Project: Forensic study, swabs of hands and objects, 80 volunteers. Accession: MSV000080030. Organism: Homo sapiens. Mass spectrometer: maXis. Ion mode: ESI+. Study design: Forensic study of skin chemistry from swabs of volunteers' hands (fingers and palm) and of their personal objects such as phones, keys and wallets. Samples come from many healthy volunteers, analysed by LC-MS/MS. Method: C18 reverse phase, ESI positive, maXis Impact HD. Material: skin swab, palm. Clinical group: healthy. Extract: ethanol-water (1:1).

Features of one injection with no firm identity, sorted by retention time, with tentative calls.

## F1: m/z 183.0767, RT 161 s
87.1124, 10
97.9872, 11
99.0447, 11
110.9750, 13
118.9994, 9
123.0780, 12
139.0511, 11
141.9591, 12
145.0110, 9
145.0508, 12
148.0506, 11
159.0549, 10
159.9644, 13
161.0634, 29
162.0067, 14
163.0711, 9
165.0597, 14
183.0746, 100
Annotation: Precursor loses HF to 163.0711. Small ions: 99.0447 C5H7O2+. No confident formula. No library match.

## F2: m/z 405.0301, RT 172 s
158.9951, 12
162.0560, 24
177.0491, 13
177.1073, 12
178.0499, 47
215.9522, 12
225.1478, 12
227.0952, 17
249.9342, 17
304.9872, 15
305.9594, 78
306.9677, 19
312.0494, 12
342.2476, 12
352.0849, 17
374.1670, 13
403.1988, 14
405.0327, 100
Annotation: Formula candidates: C11H15N2NaO11P+ 0.52. The first would be C11H15N2O11P as [M+Na]+. Under C11H15N2NaO11P+: fragment formulas: 305.9594 C6H6NNaO10P+, 249.9342 C3H2NNaO9P+, 178.0499 C9H8NO3+. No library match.

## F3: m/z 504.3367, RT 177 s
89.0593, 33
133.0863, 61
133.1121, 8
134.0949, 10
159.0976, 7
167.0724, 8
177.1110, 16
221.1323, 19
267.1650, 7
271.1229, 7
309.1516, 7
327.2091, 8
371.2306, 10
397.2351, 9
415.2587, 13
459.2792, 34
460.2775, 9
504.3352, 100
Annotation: Precursor loses C2H7N to 459.2792. Tentative composition C22H50NO11+. The call may need more than this one scan. (p = 0.55)

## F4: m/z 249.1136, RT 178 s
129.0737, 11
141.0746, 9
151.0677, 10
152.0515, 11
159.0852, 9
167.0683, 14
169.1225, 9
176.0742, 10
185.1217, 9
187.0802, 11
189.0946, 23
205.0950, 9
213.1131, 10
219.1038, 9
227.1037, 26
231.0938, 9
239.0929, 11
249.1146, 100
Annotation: Precursor loses CH2O to 219.1038. Small ions: 169.1225 C10H17O2+. No confident formula. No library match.

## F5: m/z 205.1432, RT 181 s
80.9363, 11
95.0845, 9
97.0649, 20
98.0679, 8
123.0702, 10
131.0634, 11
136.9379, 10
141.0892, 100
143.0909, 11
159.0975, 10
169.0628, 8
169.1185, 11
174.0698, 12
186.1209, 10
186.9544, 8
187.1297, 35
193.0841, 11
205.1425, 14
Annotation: Main product ions: 97.0649 C6H9O+, 95.0845 C7H11+. C10H21O4+; most likely C10H20O4 as [M+H]+. No structure assigned. Some main peaks are unassigned, so the spectrum may be mixed.

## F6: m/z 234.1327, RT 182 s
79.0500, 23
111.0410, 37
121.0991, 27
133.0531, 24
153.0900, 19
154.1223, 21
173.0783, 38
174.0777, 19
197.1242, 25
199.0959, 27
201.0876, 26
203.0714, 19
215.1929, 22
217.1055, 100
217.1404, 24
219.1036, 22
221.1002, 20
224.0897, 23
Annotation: Precursor loses NH3 to 217.1055, H2O + NH3 to 199.0959. Composition C10H20NO5+; not identified further. This scan alone may not settle the call. Some main peaks are unassigned, so the spectrum may be mixed.

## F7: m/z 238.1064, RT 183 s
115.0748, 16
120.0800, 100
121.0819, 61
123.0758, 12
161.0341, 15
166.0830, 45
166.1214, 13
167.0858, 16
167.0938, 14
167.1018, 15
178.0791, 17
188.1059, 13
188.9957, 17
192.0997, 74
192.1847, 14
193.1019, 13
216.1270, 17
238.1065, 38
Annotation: Fragment formulas: 166.1214 C10H16NO+, 120.0800 C8H10N+, 115.0748 C6H11O2+. C12H16NO4+; most likely C12H15NO4 as [M+H]+. No structure assigned. Some main peaks are unassigned, so the spectrum may be mixed.

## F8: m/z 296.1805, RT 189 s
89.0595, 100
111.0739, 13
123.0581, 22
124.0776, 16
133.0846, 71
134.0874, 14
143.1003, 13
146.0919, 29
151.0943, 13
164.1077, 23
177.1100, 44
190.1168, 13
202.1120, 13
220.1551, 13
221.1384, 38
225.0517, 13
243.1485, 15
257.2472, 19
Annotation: Small ions: 164.1077 C10H14NO+, 89.0595 C4H9O2+. Possible markers: 89.0595 (polyethylene glycol unit). No confident formula. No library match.
